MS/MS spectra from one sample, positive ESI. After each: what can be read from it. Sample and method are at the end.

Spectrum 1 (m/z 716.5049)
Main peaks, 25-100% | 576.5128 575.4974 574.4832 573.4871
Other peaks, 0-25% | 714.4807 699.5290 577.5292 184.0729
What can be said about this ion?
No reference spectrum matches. Formula candidates: C42H70NO8+, score 0.39. It comes off at 11.1 min.

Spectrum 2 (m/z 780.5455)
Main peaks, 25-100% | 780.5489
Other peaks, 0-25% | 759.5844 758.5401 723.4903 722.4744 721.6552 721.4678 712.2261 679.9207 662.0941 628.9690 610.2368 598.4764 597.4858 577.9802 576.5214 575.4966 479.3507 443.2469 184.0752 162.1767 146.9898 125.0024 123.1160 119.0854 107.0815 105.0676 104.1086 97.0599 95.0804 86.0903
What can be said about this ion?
C44H79NO8P+; most likely C44H78NO8P as [M+H]+. No structure assigned. Class: Glycerophospholipids. It comes off at 11.1 min.
Annotated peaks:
  780.5489 C44H79NO8P+ precursor
  723.4903 C41H72O8P+ loss of C3H7N
  722.4744 C40H69NO8P+ loss of C4H10
  184.0752 C12H10NO+
  123.1160 C9H15+
  119.0854 C9H11+

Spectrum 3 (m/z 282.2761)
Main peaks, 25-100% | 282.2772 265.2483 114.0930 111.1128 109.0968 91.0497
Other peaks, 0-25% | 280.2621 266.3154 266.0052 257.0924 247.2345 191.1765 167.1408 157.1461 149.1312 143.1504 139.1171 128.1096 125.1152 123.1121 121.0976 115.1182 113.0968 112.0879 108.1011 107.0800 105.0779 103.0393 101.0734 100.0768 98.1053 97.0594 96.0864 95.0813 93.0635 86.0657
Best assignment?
Best ion formula, uncertain: C18H36NO+. Much of the strong signal is not assigned to this ion. It comes off at 11.1 min.

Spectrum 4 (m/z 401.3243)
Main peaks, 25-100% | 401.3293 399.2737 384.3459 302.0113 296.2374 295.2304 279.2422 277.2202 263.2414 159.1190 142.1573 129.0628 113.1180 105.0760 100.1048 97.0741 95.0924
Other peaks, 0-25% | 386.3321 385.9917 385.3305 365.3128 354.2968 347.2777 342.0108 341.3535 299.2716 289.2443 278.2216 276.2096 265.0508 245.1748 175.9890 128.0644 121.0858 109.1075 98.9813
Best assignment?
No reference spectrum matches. No formula scored well. Small ions: 142.1573 C9H20N+, 121.0858 C5H13O3+. It comes off at 11.2 min.

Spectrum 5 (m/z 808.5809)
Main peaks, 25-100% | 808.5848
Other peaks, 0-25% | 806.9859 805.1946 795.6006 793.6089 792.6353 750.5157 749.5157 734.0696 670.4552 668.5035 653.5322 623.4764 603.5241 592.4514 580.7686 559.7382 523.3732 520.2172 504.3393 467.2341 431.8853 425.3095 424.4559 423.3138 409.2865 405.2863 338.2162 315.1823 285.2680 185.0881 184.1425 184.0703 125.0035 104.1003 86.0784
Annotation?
C46H83NO8P+; most likely C46H82NO8P as [M+H]+. No structure assigned. It comes off at 11.4 min.

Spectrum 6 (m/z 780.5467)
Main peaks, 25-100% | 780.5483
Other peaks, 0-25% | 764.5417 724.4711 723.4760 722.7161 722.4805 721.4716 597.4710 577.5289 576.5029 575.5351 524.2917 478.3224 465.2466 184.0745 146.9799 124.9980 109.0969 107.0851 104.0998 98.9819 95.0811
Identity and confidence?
Probably PC O-36:6;O, C44H78NO8P, as [M+H]+. It comes off at 11.6 min.
Annotated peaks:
  780.5483 C44H79NO8P+ precursor
  722.4805 C41H71O8P+•
  721.4716 C41H70O8P+ loss of C3H9N
  575.5351 C38H71O3+
  184.0745 C12H10NO+
  124.9980 C2H6O4P+
  107.0851 C8H11+

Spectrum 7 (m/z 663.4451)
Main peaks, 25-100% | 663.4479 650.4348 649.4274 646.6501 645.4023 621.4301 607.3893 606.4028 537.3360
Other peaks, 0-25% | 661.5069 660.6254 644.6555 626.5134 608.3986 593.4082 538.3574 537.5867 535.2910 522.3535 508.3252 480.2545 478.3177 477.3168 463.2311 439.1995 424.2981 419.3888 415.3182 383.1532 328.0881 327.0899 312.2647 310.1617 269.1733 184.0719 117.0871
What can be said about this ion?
Best ion formula, uncertain: C42H64O4P+. A better scan would help confirm this. Much of the strong signal is not assigned to this ion. It comes off at 11.8 min.

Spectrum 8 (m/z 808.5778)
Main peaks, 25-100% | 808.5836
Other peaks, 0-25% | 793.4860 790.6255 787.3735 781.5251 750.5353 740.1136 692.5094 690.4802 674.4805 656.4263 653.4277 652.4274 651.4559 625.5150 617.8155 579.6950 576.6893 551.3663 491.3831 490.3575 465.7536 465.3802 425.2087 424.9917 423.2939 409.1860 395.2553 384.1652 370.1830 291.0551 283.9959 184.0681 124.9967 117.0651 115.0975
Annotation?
Best ion formula, uncertain: C46H83NO8P+. It comes off at 11.9 min.

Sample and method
Organism or sample type: Homo sapiens
Acquired on: micrOTOF-Q II
Study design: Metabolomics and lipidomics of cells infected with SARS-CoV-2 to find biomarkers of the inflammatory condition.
Run details: method: HPLC-MS, micrOTOF-Q II
Title: Study on the metabolomics and lipidomics approach of cells infected by SARS-CoV-2 virus (Brazil)
Tags: mass spectrometry, metabolomics, lipidomics, SARS-CoV-2
